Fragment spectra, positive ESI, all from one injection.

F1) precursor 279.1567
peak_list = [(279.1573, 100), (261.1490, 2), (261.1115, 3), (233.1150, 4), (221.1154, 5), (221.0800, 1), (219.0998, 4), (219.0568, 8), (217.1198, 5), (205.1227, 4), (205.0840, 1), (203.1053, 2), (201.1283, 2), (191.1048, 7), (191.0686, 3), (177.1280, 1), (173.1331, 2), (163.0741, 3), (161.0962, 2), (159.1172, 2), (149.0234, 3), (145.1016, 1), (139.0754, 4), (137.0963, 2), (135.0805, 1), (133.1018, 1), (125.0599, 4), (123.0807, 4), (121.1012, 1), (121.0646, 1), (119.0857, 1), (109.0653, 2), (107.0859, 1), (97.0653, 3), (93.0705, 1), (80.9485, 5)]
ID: Ion formula probably C14H24NaO4+. It comes off at 309 s.
Peak assignments: 93.0705: C7H9+ | 97.0653: C6H9O+ | 107.0859: C8H11+ | 109.0653: C7H9O+ | 119.0857: C9H11+ | 121.0646: C8H9O+ | 125.0599: C7H9O2+ | 133.1018: C10H13+ | 135.0805: C9H11O+ | 139.0754: C8H11O2+ | 145.1016: C11H13+ | 159.1172: C12H15+ | 161.0962: C11H13O+ | 163.0741: C8H12NaO2+ | 173.1331: C13H17+ | 177.1280: C12H17O+ | 191.0686: C9H12NaO3+ (loss of C5H12O) | 191.1048: C10H16NaO2+ (loss of C4H8O2) | 201.1283: C14H17O+ (loss of H7NaO3) | 203.1053: C11H16NaO2+ (loss of C3H8O2) | 205.0840: C10H14NaO3+ (loss of C4H10O) | 205.1227: C13H17O2+ (loss of CH7NaO2) | 217.1198: C12H18NaO2+ (loss of C2H6O2) | 219.0998: C11H16NaO3+ (loss of C3H8O) | 221.0800: C10H14NaO4+ (loss of C4H10) | 221.1154: C11H18NaO3+ (loss of C3H6O) | 233.1150: C12H18NaO3+ (loss of C2H6O) | 279.1573: C14H24NaO4+ (precursor)

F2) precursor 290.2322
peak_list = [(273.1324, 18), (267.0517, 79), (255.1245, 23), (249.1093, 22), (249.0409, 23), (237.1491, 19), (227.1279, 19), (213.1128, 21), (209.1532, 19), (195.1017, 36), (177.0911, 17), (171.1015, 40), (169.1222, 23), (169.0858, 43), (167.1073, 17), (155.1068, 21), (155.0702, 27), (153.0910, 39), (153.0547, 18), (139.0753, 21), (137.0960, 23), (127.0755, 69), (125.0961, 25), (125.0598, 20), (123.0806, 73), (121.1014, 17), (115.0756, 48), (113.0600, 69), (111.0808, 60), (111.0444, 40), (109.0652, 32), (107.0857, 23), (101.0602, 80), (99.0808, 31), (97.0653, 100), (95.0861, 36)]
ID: Ion C15H32NO4+, likely [M+NH4]+ of C15H28O4; structure open. It comes off at 310 s.
Peak assignments: 95.0861: C7H11+ | 97.0653: C6H9O+ | 99.0808: C6H11O+ | 101.0602: C5H9O2+ | 107.0857: C8H11+ | 109.0652: C7H9O+ | 111.0444: C6H7O2+ | 111.0808: C7H11O+ | 113.0600: C6H9O2+ | 115.0756: C6H11O2+ | 125.0598: C7H9O2+ | 125.0961: C8H13O+ | 127.0755: C7H11O2+ | 139.0753: C8H11O2+ | 153.0910: C9H13O2+ | 155.0702: C8H11O3+ | 155.1068: C9H15O2+ | 209.1532: C13H21O2+ (loss of C2H11NO2)

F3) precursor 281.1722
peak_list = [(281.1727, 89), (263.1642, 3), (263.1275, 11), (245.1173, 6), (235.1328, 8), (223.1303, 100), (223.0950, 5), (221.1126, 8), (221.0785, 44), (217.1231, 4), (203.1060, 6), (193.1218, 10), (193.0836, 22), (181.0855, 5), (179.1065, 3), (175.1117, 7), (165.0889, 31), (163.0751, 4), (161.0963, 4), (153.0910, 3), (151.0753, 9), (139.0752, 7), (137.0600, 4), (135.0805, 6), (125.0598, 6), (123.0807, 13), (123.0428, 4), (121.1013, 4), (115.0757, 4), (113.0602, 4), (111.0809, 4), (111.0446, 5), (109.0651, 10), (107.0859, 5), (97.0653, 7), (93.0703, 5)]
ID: Ion formula probably C14H26NaO4+. It comes off at 315 s.
Peak assignments: 93.0703: C7H9+ | 97.0653: C6H9O+ | 107.0859: C8H11+ | 109.0651: C7H9O+ | 111.0446: C6H7O2+ | 111.0809: C7H11O+ | 113.0602: C6H9O2+ | 123.0428: C5H8NaO2+ | 125.0598: C7H9O2+ | 135.0805: C9H11O+ | 137.0600: C8H9O2+ | 139.0752: C8H11O2+ | 151.0753: C9H11O2+ | 161.0963: C11H13O+ | 165.0889: C8H14NaO2+ | 175.1117: C12H15O+ | 193.0836: C9H14NaO3+ (loss of C5H12O) | 193.1218: C12H17O2+ (loss of C2H9NaO2) | 223.0950: C10H16NaO4+ (loss of C4H10) | 223.1303: C11H20NaO3+ (loss of C3H6O) | 281.1727: C14H26NaO4+ (precursor)

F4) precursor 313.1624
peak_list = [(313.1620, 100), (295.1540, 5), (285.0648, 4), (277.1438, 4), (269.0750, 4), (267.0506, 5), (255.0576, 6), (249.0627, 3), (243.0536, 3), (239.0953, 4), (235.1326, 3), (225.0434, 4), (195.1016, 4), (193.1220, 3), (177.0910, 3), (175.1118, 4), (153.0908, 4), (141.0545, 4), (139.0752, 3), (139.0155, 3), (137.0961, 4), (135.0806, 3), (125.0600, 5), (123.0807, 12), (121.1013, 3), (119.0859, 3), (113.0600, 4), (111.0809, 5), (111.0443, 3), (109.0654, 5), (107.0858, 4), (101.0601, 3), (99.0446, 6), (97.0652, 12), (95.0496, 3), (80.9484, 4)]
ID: Losses from the precursor: H2O to 295.1540. Small ions: 119.0859 C9H11+, 109.0654 C7H9O+, 107.0858 C8H11+, 99.0446 C5H7O2+. No confident formula. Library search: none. It comes off at 316 s.

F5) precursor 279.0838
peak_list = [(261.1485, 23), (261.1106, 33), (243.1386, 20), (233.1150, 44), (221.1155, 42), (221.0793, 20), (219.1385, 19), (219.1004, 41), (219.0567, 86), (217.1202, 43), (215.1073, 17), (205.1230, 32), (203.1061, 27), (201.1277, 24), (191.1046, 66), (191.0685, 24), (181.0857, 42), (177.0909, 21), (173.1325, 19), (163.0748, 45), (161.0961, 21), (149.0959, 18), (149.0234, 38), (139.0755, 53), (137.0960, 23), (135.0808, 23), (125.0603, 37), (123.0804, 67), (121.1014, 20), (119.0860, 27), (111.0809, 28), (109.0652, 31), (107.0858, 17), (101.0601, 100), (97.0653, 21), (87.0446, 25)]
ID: Ion C12H16NaO6+, likely [M+Na]+ of C12H16O6; structure open. It comes off at 314 s.
Peak assignments: 87.0446: C4H7O2+ | 97.0653: C6H9O+ | 101.0601: C5H9O2+ | 107.0858: C8H11+ | 109.0652: C7H9O+ | 111.0809: C7H11O+ | 119.0860: C9H11+ | 125.0603: C7H9O2+ | 135.0808: C9H11O+ | 139.0755: C8H11O2+ | 149.0234: C8H5O3+ | 149.0959: C10H13O+ | 161.0961: C11H13O+ | 177.0909: C11H13O2+ | 181.0857: C10H13O3+ (loss of C2H3NaO3) | 191.0685: C9H12NaO3+ (loss of C3H4O3) | 191.1046: C10H16NaO2+ (loss of C2O4) | 221.0793: C10H14NaO4+ (loss of C2H2O2)

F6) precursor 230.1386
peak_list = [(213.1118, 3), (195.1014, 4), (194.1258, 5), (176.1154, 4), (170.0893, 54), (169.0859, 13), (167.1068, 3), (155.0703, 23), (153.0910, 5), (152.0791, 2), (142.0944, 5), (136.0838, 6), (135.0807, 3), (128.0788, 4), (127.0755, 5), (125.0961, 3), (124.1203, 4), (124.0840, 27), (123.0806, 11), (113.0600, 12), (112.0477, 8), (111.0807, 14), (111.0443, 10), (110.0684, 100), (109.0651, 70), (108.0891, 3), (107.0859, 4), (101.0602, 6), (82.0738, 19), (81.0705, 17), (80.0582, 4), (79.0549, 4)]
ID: Ion C11H20NO4+, likely [M+NH4]+ of C11H16O4; structure open. Much of the strong signal is not assigned to this ion. It comes off at 304 s.

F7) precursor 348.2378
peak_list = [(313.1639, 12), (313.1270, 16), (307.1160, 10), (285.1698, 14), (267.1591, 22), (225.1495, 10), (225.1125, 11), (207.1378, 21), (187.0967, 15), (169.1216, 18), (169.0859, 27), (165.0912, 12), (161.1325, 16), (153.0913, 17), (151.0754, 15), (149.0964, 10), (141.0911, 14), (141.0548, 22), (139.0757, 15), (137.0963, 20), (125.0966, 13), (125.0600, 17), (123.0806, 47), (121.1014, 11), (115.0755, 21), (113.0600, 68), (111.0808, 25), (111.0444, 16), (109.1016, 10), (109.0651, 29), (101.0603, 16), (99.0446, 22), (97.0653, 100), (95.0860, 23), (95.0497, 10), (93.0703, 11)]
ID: Ion C17H34NO6+, likely [M+NH4]+ of C17H30O6; structure open. It comes off at 312 s.
Peak assignments: 93.0703: C7H9+ | 95.0497: C6H7O+ | 95.0860: C7H11+ | 97.0653: C6H9O+ | 99.0446: C5H7O2+ | 101.0603: C5H9O2+ | 109.0651: C7H9O+ | 109.1016: C8H13+ | 111.0444: C6H7O2+ | 111.0808: C7H11O+ | 113.0600: C6H9O2+ | 115.0755: C6H11O2+ | 125.0600: C7H9O2+ | 125.0966: C8H13O+ | 139.0757: C8H11O2+ | 141.0548: C7H9O3+ | 141.0911: C8H13O2+ | 149.0964: C10H13O+ | 151.0754: C9H11O2+ | 153.0913: C9H13O2+ | 161.1325: C12H17+ | 165.0912: C10H13O2+ | 169.0859: C9H13O3+ | 187.0967: C9H15O4+ | 267.1591: C15H23O4+ (loss of C2H11NO2) | 285.1698: C15H25O5+ (loss of C2H9NO)

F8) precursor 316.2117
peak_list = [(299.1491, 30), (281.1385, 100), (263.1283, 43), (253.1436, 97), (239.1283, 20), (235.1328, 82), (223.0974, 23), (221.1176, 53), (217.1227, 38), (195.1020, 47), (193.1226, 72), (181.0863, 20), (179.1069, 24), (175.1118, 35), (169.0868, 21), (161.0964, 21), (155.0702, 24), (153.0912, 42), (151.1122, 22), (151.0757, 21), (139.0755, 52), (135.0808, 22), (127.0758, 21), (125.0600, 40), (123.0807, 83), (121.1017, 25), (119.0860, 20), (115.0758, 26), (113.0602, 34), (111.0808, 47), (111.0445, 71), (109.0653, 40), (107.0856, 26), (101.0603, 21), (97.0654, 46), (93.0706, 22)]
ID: Ion C16H30NO5+, likely [M+NH4]+ of C16H26O5; structure open. It comes off at 321 s.
Peak assignments: 93.0706: C7H9+ | 97.0654: C6H9O+ | 101.0603: C5H9O2+ | 107.0856: C8H11+ | 109.0653: C7H9O+ | 111.0445: C6H7O2+ | 111.0808: C7H11O+ | 113.0602: C6H9O2+ | 115.0758: C6H11O2+ | 119.0860: C9H11+ | 125.0600: C7H9O2+ | 127.0758: C7H11O2+ | 135.0808: C9H11O+ | 139.0755: C8H11O2+ | 151.0757: C9H11O2+ | 151.1122: C10H15O+ | 153.0912: C9H13O2+ | 155.0702: C8H11O3+ | 161.0964: C11H13O+ | 169.0868: C9H13O3+ | 217.1227: C14H17O2+ (loss of C2H13NO3) | 221.1176: C13H17O3+ (loss of C3H13NO2) | 235.1328: C14H19O3+ (loss of C2H11NO2) | 239.1283: C13H19O4+ (loss of C3H11NO) | 253.1436: C14H21O4+ (loss of C2H9NO)

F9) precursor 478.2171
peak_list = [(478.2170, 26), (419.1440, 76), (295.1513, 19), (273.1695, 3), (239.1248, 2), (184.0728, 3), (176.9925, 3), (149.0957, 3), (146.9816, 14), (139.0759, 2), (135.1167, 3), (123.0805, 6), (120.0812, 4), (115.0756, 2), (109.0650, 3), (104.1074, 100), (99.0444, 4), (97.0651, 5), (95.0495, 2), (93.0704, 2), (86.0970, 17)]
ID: Tentatively the lipid LPC 11:1;O2 (C19H38NO9P, [M+Na]+). It comes off at 321 s.
Peak assignments: 86.0970: C5H12N+ | 97.0651: C6H9O+ | 104.1074: C5H14NO+ | 120.0812: C8H10N+ | 146.9816: C2H5NaO4P+ | 295.1513: C14H24NaO5+ | 419.1440: C16H29NaO9P+ (loss of C3H9N) | 478.2170: C19H38NNaO9P+ (precursor)

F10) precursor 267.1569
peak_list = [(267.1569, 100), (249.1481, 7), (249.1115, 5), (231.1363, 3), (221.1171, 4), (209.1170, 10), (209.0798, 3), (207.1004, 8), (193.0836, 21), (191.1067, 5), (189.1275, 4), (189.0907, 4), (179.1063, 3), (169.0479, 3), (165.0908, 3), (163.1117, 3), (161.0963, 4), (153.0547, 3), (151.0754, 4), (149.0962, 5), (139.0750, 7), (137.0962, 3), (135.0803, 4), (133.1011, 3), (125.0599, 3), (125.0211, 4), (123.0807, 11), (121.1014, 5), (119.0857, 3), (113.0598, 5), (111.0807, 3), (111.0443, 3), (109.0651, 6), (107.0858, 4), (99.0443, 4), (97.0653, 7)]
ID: Ion formula probably C13H24NaO4+. The call may need more than this one scan. It comes off at 308 s.
Peak assignments: 97.0653: C6H9O+ | 99.0443: C5H7O2+ | 107.0858: C8H11+ | 109.0651: C7H9O+ | 111.0443: C6H7O2+ | 111.0807: C7H11O+ | 113.0598: C6H9O2+ | 119.0857: C9H11+ | 125.0211: C4H6NaO3+ | 125.0599: C7H9O2+ | 133.1011: C10H13+ | 135.0803: C9H11O+ | 139.0750: C8H11O2+ | 149.0962: C10H13O+ | 161.0963: C11H13O+ | 163.1117: C11H15O+ | 165.0908: C10H13O2+ | 169.0479: C6H10NaO4+ (loss of C7H14) | 179.1063: C11H15O2+ (loss of C2H9NaO2) | 189.1275: C13H17O+ (loss of H7NaO3) | 193.0836: C9H14NaO3+ (loss of C4H10O) | 207.1004: C10H16NaO3+ (loss of C3H8O) | 209.0798: C9H14NaO4+ (loss of C4H10) | 249.1481: C13H22NaO3+ (loss of H2O) | 267.1569: C13H24NaO4+ (precursor)

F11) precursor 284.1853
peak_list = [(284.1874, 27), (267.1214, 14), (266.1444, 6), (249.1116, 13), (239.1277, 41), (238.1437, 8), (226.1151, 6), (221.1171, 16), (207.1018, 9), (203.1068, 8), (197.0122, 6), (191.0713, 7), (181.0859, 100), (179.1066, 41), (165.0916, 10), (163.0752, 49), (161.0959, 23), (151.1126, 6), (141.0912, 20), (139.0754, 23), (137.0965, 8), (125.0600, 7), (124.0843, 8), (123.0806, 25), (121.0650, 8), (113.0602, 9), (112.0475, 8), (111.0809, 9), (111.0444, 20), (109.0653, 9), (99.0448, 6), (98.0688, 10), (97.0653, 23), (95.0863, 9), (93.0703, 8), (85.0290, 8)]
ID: Ion formula probably C15H26NO4+. It comes off at 307 s.
Peak assignments: 85.0290: C4H5O2+ | 93.0703: C7H9+ | 95.0863: C7H11+ | 97.0653: C6H9O+ | 99.0448: C5H7O2+ | 109.0653: C7H9O+ | 111.0444: C6H7O2+ | 111.0809: C7H11O+ | 113.0602: C6H9O2+ | 121.0650: C8H9O+ | 125.0600: C7H9O2+ | 139.0754: C8H11O2+ | 141.0912: C8H13O2+ | 151.1126: C10H15O+ | 165.0916: C10H13O2+ | 179.1066: C11H15O2+ | 181.0859: C10H13O3+ | 203.1068: C13H15O2+ (loss of C2H11NO2) | 207.1018: C12H15O3+ (loss of C3H11NO) | 221.1171: C13H17O3+ (loss of C2H9NO) | 238.1437: C13H20NO3+ (loss of C2H6O) | 239.1277: C13H19O4+ (loss of C2H7N) | 284.1874: C15H26NO4+ (precursor)

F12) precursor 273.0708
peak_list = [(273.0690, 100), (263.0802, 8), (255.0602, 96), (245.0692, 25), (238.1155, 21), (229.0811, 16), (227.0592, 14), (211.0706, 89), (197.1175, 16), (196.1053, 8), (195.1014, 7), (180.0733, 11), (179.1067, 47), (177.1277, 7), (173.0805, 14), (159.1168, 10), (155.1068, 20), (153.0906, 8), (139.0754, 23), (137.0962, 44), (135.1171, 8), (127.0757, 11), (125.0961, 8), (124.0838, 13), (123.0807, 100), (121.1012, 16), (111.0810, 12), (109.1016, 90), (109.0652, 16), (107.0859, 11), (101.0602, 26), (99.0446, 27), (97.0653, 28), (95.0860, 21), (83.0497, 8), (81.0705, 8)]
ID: Losses from the precursor: H2O to 255.0602, CO2 to 229.0811. Small ions: 107.0859 C8H11+, 83.0497 C5H7O+, 81.0705 C6H9+. Ranked ion formulas (unconfirmed): C12H18O3PS+ (score 0.10, explains 85%). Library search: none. It comes off at 315 s.

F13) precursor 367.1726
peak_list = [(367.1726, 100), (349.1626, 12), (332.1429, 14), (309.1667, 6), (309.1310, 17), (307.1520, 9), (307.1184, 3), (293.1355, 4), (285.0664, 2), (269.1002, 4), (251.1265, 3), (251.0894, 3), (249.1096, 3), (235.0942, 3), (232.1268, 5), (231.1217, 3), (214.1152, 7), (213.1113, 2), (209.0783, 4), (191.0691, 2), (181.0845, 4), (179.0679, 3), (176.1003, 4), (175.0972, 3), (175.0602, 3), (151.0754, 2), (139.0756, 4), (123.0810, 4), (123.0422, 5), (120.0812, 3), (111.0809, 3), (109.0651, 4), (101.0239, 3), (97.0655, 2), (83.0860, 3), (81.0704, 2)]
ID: Losses from the precursor: H2O to 349.1626, C2H4O2 to 307.1520. Small ions: 120.0812 C8H10N+, 101.0239 C4H5O3+, 97.0655 C6H9O+, 83.0860 C6H11+, 81.0704 C6H9+. No confident formula. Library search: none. It comes off at 309 s.

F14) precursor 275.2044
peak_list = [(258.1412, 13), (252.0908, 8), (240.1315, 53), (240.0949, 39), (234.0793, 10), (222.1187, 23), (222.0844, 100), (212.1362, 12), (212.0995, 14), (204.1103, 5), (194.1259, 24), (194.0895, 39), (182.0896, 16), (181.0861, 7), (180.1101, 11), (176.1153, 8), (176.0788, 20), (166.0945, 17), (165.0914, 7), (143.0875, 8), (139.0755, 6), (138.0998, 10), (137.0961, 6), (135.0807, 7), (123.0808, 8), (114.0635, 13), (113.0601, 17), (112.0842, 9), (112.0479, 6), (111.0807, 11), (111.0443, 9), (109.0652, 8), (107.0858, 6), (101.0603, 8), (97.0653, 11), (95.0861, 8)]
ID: Small ions: 101.0603 C5H9O2+. No confident formula. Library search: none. It comes off at 312 s.

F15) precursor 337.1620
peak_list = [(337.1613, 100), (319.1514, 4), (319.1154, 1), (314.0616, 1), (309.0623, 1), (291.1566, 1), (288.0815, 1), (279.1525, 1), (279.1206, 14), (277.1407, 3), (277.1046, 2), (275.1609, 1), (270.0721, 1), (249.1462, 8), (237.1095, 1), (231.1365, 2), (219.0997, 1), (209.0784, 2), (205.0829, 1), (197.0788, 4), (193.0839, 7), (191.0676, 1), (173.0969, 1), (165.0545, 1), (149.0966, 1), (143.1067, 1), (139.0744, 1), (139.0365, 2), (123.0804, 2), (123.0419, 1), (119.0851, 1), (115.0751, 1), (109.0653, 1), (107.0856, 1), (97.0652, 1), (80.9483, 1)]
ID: Ion C16H26NaO6+, likely [M+Na]+ of C16H26O6; structure open. It comes off at 308 s.
Peak assignments: 97.0652: C6H9O+ | 107.0856: C8H11+ | 109.0653: C7H9O+ | 115.0751: C6H11O2+ | 119.0851: C9H11+ | 123.0419: C5H8NaO2+ | 139.0365: C5H8NaO3+ | 139.0744: C6H12NaO2+ | 143.1067: C8H15O2+ | 149.0966: C10H13O+ | 165.0545: C9H9O3+ | 173.0969: C12H13O+ | 191.0676: C9H12NaO3+ | 193.0839: C9H14NaO3+ | 197.0788: C8H14NaO4+ | 205.0829: C10H14NaO3+ | 209.0784: C9H14NaO4+ | 219.0997: C11H16NaO3+ | 231.1365: C13H20NaO2+ | 237.1095: C11H18NaO4+ | 249.1462: C13H22NaO3+ (loss of C3H4O3) | 275.1609: C15H24NaO3+ (loss of CH2O3) | 277.1046: C13H18NaO5+ (loss of C3H8O) | 277.1407: C14H22NaO4+ (loss of C2H4O2) | 279.1206: C13H20NaO5+ (loss of C3H6O) | 291.1566: C15H24NaO4+ (loss of CH2O2) | 319.1514: C16H24NaO5+ (loss of H2O) | 337.1613: C16H26NaO6+ (precursor)

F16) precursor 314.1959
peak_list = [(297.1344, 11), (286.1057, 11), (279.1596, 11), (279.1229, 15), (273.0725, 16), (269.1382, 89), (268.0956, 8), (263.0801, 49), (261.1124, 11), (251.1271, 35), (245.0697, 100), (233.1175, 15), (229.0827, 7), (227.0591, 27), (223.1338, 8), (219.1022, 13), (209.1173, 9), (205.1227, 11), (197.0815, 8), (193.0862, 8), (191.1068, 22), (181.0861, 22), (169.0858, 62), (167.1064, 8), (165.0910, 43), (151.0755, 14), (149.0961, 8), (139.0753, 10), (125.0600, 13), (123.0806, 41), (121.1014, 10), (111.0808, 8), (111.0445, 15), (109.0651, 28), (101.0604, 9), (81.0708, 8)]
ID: Ion formula probably C16H28NO5+. It comes off at 309 s.
Peak assignments: 81.0708: C6H9+ | 101.0604: C5H9O2+ | 109.0651: C7H9O+ | 111.0445: C6H7O2+ | 111.0808: C7H11O+ | 125.0600: C7H9O2+ | 139.0753: C8H11O2+ | 149.0961: C10H13O+ | 151.0755: C9H11O2+ | 165.0910: C10H13O2+ | 167.1064: C10H15O2+ | 169.0858: C9H13O3+ | 181.0861: C10H13O3+ | 197.0815: C10H13O4+ | 205.1227: C13H17O2+ | 209.1173: C12H17O3+ | 219.1022: C13H15O3+ (loss of C3H13NO2) | 223.1338: C13H19O3+ (loss of C3H9NO2) | 233.1175: C14H17O3+ (loss of C2H11NO2) | 251.1271: C14H19O4+ (loss of C2H9NO) | 269.1382: C14H21O5+ (loss of C2H7N) | 279.1596: C16H23O4+ (loss of H2O + NH3)

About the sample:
MS platform: Q Exactive
Study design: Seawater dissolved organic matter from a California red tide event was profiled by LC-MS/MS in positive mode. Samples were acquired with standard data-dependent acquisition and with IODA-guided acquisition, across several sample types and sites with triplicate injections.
Method: IODA acquisition, positive mode
Run type: blank
Title: IODA Seawater Metabolomics from California Redtide 2020
Keywords: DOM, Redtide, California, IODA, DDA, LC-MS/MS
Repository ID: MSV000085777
